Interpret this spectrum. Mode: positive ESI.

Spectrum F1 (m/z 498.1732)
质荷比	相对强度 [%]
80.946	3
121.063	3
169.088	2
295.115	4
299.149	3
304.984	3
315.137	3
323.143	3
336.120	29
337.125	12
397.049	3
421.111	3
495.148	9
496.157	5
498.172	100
Tentatively N-feruloyl tyramine-4-O-glucoside, COc1cc(C=CC(=O)NCCc2ccc(OC3OC(CO)C(O)C(O)C3O)cc2)ccc1O or a related isomer (C24H29NO9, [M+Na]+). A better scan would help confirm this. Retention 221 s.
Chance of each structure for C24H29NO9 [M+Na]+: N-feruloyl tyramine-4-O-glucoside, COc1cc(C=CC(=O)NCCc2ccc(OC3OC(CO)C(O)C(O)C3O)cc2)ccc1O: 0.20; COc1cc(C=CC(=O)NCCc2ccc(O)cc2)ccc1OC1OC(CO)C(O)C(O)C1O: 0.04; COc1cc(CCNC(=O)C=Cc2ccc(OC3OC(CO)C(O)C(O)C3O)cc2)ccc1O: 0.03; none of these: 0.73
Annotated peaks: m/z 121.063 C8H9O+; m/z 304.984 C11H6NaO9+; m/z 397.049 C18H14NaO9+; m/z 498.172 C24H29NNaO9+ precursor

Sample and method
Source given for the study: food metagenome
Mass spectrometer: maXis
Preparation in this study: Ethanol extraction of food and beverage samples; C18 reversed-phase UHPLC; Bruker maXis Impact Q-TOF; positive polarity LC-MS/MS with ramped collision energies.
Material: food and beverage
Method: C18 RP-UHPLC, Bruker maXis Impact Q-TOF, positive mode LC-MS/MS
Extract: ethanol
Dataset: Global Foodomics dataset 3500
Tags: food
Accession: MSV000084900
